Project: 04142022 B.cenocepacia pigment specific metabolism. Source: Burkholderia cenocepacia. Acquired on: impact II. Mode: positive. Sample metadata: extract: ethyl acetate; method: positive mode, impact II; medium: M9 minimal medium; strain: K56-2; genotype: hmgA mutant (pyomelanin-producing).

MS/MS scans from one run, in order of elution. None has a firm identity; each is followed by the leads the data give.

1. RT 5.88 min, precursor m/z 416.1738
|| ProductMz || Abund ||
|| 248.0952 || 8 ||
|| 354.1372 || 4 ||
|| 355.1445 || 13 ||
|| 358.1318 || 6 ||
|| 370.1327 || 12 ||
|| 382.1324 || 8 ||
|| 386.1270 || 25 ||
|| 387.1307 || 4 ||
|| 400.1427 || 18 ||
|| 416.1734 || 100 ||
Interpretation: Ion C20H26N5O3S+, likely [M+H]+ of C20H25N5O3S; structure open.
Peak assignments: 416.1734: C20H26N5O3S+ precursor; 400.1427: C19H22N5O3S+ (CH4 lost); 386.1270: C18H20N5O3S+ (C2H6 lost); 382.1324: C19H20N5O2S+ (CH6O lost); 370.1327: C18H20N5O2S+ (C2H6O lost); 358.1318: C17H20N5O2S+ (C3H6O lost); 355.1445: C18H21N5OS+•; 354.1372: C18H20N5OS+ (C2H6O2 lost); 248.0952: C11H14N5S+ (C9H12O3 lost)
Candidates for C20H25N5O3S [M+H]+, with the chance of each: CCC(C)c1nc(N)sc1-c1ccnc(Nc2cc(OC)c(OC)c(OC)c2)n1 0.23; other 0.77

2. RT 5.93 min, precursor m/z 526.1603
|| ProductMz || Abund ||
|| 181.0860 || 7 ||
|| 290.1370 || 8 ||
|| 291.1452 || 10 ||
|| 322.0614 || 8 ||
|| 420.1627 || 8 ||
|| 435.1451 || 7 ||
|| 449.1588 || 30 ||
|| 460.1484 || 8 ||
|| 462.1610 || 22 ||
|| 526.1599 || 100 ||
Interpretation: Formula candidates: C24H29N3NaO7S+ (100% of fragment height). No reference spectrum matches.

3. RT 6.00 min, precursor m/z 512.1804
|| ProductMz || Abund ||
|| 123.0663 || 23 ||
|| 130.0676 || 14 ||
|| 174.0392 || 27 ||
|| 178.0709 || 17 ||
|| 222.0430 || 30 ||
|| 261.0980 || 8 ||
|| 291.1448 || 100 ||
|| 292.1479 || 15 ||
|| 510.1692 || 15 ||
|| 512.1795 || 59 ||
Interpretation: Low-mass fragments fit 174.0392 C6H8NO5+, 123.0663 C5H7N4+. No formula scored well. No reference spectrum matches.

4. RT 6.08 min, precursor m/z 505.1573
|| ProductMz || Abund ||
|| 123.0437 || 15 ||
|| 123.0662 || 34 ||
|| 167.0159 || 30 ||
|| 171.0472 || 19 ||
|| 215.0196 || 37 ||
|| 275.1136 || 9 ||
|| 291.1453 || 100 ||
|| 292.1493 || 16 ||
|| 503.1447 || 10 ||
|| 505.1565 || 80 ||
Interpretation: Ion formula probably C23H29N4O5S2+.
Peak assignments: 505.1565: C23H29N4O5S2+ precursor; 171.0472: C8H11O2S+; 167.0159: C8H7O2S+; 123.0662: C5H7N4+; 123.0437: C7H7O2+

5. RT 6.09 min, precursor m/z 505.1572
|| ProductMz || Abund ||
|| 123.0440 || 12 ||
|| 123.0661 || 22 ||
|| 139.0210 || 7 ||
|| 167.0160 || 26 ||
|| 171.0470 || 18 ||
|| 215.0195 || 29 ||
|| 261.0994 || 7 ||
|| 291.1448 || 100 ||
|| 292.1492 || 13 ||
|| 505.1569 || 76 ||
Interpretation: Ion formula probably C23H29N4O5S2+.
Peak assignments: 505.1569: C23H29N4O5S2+ precursor; 171.0470: C8H11O2S+; 167.0160: C8H7O2S+; 139.0210: C7H7OS+; 123.0661: C5H7N4+; 123.0440: C7H7O2+

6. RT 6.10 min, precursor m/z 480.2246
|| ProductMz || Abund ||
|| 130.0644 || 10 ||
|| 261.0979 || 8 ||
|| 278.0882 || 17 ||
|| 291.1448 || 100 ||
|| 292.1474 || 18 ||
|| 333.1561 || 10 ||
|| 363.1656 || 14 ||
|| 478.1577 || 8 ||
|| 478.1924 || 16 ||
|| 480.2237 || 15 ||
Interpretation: Low-mass fragments fit 130.0644 C9H8N+. No formula scored well. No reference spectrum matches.

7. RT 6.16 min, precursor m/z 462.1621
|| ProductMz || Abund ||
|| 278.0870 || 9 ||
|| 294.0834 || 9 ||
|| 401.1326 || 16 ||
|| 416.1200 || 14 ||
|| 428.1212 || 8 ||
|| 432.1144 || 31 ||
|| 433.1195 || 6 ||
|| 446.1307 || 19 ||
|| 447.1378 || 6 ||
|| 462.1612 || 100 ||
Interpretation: Neutral losses: C2H6O to 416.1200. Formula candidates: C23H25N3NaO6+ (88% of fragment height). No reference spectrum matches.

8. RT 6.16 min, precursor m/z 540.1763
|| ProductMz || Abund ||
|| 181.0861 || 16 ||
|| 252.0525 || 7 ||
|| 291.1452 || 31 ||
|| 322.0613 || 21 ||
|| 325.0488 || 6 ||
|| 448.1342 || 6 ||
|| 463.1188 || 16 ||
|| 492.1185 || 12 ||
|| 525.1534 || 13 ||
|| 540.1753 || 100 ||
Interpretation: Formula candidates: C25H31N3NaO7S+ (95% of fragment height). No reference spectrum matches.

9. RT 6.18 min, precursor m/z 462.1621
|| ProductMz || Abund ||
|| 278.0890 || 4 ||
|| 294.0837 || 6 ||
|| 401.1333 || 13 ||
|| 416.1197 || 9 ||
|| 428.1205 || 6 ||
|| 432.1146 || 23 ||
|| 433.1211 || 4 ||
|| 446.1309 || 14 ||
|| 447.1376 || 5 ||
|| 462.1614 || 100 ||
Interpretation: Neutral losses: C2H6O to 416.1197. Formula candidates: C23H25N3NaO6+ (100% of fragment height). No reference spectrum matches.

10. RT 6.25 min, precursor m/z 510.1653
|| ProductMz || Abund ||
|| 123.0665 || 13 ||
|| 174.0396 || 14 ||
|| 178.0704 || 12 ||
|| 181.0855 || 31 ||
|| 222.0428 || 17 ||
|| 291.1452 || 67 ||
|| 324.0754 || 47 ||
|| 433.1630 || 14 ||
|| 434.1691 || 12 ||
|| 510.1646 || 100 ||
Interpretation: Probably not a sample metabolite as such: calcium adduct ion, CaC17H34N4O9S+.

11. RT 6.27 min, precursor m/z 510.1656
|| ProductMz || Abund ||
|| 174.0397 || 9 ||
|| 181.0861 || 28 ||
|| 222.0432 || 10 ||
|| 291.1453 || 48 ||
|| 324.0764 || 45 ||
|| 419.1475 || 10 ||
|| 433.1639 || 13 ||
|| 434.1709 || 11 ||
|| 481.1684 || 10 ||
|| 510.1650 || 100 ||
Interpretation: Probably not a sample metabolite as such: calcium adduct ion, CaC17H34N4O9S+.

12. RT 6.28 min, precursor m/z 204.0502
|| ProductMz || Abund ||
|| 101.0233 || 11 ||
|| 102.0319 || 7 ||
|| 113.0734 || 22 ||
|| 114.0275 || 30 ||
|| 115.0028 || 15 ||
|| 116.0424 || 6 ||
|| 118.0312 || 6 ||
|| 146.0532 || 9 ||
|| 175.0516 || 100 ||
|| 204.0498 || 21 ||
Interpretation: Low-mass fragments fit 115.0028 C4H3O4+, 101.0233 C4H5O3+. No formula scored well. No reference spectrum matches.

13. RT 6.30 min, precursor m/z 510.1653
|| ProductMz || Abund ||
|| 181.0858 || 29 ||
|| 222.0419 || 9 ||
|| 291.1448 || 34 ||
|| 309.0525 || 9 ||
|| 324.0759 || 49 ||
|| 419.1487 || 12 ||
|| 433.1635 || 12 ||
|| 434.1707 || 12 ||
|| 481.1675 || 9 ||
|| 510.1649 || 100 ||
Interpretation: Probably not a sample metabolite as such: calcium adduct ion, CaC17H34N4O9S+.

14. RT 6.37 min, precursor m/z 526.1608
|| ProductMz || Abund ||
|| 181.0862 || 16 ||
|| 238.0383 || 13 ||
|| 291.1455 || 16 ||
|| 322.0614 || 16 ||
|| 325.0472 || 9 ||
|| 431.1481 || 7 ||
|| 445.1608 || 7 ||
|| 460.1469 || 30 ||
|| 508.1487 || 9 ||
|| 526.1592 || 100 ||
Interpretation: Neutral losses: H2O to 508.1487. Formula candidates: C24H29N3NaO7S+ (100% of fragment height). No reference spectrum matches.

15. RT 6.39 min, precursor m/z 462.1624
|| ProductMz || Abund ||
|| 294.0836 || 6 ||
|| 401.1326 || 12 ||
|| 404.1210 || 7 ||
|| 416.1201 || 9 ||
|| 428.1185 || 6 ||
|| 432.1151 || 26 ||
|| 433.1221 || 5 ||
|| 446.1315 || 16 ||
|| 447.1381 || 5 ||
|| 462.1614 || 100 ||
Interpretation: Neutral losses: C2H6O to 416.1201. Formula candidates: C23H25N3NaO6+ (83% of fragment height). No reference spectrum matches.

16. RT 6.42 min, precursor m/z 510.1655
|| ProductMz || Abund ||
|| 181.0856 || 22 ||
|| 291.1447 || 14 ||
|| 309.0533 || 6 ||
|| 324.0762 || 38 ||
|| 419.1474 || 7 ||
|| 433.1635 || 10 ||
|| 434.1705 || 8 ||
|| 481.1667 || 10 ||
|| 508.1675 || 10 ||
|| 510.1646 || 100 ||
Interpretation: Probably not a sample metabolite as such: calcium adduct ion, CaC17H34N4O9S+.

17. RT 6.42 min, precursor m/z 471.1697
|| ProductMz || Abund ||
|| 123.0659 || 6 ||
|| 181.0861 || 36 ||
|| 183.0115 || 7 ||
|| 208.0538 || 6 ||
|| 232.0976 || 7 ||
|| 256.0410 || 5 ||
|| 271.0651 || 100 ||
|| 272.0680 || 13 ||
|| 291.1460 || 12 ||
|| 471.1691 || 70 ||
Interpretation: Ion formula probably C23H27N4O5S+.
Peak assignments: 471.1691: C23H27N4O5S+ precursor; 291.1460: C16H21NO4+•; 271.0651: C15H13NO2S+•; 256.0410: C14H10NO2S+; 208.0538: C9H10N3OS+; 181.0861: C10H13O3+; 123.0659: C5H7N4+

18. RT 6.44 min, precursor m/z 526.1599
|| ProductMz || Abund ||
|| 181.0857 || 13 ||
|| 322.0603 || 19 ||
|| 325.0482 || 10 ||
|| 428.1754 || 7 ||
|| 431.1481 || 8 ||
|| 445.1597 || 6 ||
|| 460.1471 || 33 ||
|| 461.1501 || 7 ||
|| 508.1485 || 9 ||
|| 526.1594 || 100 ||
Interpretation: Neutral losses: H2O to 508.1485. Formula candidates: C24H29N3NaO7S+ (100% of fragment height). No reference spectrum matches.

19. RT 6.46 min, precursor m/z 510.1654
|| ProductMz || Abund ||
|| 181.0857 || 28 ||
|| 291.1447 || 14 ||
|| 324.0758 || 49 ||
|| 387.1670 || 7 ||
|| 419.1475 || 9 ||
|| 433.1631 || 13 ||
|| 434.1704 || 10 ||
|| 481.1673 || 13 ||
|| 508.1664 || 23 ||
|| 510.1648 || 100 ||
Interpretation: Probably not a sample metabolite as such: calcium adduct ion, CaC17H34N4O9S+.

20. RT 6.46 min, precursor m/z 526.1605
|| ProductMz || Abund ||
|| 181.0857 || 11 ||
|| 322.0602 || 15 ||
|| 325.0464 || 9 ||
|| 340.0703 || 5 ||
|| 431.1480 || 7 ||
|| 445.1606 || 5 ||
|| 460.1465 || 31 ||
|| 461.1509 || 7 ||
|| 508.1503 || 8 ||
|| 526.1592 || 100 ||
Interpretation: Neutral losses: H2O to 508.1503. Formula candidates: C24H29N3NaO7S+ (93% of fragment height). Top candidate: [M+Na]+ of C24H29N3O7S. If C24H29N3NaO7S+: fragment formulas: 508.1503 C24H27N3NaO6S+, 431.1480 C21H28NaO6S+, 340.0703 C15H15N3NaO3S+, 322.0602 C15H13N3NaO2S+, 181.0857 C10H13O3+. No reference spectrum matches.

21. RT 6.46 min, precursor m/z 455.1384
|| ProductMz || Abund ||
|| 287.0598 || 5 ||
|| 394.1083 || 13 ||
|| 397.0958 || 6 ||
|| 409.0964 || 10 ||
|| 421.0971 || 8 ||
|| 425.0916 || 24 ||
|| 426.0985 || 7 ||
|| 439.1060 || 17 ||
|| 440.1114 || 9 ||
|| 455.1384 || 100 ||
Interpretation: Neutral losses: C2H6O to 409.0964. Formula candidates: C17H27O14+ (80% of fragment height). Top candidate: [M+H]+ of C17H26O14. If C17H27O14+: main product ions: 439.1060 C16H23O14+, 425.0916 C15H21O14+, 421.0971 C16H21O13+, 409.0964 C15H21O13+, 397.0958 C14H21O13+, 287.0598 C8H15O11+. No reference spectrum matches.

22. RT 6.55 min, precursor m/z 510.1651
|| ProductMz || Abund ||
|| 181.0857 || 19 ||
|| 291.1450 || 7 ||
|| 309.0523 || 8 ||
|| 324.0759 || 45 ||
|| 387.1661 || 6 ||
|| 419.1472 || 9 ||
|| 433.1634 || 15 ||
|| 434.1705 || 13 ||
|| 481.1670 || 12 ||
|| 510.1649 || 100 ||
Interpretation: Probably not a sample metabolite as such: calcium adduct ion, CaC17H34N4O9S+.

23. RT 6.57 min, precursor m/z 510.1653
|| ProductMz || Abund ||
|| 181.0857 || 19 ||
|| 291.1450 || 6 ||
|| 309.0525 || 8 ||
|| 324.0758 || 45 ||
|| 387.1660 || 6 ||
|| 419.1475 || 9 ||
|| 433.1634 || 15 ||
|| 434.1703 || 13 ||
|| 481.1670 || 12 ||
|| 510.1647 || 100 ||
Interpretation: Probably not a sample metabolite as such: calcium adduct ion, CaC17H34N4O9S+.

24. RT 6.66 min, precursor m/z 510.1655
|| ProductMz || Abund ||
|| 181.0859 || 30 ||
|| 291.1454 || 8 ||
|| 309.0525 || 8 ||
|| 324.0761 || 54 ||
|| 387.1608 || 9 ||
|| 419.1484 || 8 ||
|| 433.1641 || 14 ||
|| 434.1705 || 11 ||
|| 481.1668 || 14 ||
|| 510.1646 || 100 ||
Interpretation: Probably not a sample metabolite as such: calcium adduct ion, CaC17H34N4O9S+.

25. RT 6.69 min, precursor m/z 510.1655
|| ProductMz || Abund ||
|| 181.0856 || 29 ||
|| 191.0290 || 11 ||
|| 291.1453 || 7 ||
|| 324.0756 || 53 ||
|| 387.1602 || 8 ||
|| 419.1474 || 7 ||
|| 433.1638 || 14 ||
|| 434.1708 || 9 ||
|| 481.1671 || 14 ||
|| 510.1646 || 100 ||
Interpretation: Probably not a sample metabolite as such: calcium adduct ion, CaC17H34N4O9S+.

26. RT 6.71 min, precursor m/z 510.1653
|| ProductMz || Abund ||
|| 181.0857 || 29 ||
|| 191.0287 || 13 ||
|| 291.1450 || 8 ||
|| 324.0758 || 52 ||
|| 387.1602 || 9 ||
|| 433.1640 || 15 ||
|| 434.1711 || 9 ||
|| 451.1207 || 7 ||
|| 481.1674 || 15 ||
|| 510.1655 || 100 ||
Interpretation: Probably not a sample metabolite as such: calcium adduct ion, CaC17H34N4O9S+.

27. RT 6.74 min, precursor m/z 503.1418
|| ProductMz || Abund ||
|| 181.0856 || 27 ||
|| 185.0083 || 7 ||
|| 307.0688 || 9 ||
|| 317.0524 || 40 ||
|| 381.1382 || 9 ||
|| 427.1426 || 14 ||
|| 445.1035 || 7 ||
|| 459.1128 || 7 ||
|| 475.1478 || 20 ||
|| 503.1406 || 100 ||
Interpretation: Ion formula probably C23H27N4O5S2+.
Peak assignments: 503.1406: C23H27N4O5S2+ precursor; 459.1128: C21H23N4O4S2+ (C2H4O lost); 427.1426: C21H23N4O4S+ (C2H4OS lost); 317.0524: C14H13N4OS2+ (C9H14O4 lost); 307.0688: C15H17NO2S2+•; 185.0083: C8H9OS2+; 181.0856: C10H13O3+

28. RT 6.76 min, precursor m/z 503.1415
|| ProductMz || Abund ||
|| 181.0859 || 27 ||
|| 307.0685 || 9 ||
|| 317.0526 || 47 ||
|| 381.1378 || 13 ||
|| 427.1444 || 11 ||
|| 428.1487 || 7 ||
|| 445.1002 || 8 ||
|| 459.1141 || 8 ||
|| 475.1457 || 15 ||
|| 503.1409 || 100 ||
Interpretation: Ion C23H27N4O5S2+, likely [M+H]+ of C23H26N4O5S2; structure open.
Peak assignments: 503.1409: C23H27N4O5S2+ precursor; 475.1457: C22H27N4O4S2+ (CO lost); 459.1141: C21H23N4O4S2+ (C2H4O lost); 428.1487: C21H24N4O4S+•; 181.0859: C10H13O3+

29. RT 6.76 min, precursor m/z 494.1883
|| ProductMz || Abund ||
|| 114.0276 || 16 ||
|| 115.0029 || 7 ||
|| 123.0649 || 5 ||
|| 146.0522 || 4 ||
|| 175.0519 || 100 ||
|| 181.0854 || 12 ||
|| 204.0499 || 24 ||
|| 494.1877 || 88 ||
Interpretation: Low-mass fragments fit 115.0029 C4H3O4+. Formula candidates: C24H29N3NaO7+ (93% of fragment height). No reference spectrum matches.

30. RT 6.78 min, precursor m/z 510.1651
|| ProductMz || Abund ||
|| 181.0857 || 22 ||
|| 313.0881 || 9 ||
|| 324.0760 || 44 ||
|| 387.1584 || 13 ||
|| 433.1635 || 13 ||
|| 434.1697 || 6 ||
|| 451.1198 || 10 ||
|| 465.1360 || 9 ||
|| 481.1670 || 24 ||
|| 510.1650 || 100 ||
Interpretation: Probably not a sample metabolite as such: calcium adduct ion, CaC17H34N4O9S+.

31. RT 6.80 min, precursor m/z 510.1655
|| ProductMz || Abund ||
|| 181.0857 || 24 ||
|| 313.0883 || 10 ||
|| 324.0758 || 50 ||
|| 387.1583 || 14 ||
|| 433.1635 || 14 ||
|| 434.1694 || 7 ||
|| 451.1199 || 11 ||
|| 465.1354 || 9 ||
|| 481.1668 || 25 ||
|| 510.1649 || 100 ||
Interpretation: Probably not a sample metabolite as such: calcium adduct ion, CaC17H34N4O9S+.

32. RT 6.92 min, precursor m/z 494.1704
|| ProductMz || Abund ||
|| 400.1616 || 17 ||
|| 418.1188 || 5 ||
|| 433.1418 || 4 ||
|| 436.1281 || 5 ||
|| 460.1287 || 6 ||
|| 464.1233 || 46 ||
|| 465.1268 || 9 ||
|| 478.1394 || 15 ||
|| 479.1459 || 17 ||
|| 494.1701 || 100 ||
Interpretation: Formula candidates: C24H29N3NaO5S+ (81% of fragment height). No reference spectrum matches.

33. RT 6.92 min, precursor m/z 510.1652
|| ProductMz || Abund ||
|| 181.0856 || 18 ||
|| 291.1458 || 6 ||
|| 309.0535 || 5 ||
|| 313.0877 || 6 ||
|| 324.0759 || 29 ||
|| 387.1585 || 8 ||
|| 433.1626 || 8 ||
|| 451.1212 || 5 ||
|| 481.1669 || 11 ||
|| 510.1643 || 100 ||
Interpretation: Probably not a sample metabolite as such: calcium adduct ion, CaC17H34N4O9S+.

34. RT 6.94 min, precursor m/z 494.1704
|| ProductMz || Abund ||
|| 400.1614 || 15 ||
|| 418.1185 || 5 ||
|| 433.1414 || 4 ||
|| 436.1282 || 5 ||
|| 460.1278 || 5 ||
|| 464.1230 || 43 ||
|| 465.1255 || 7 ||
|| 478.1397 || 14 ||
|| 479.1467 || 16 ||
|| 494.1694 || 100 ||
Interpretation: Formula candidates: C24H29N3NaO5S+ (81% of fragment height). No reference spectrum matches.
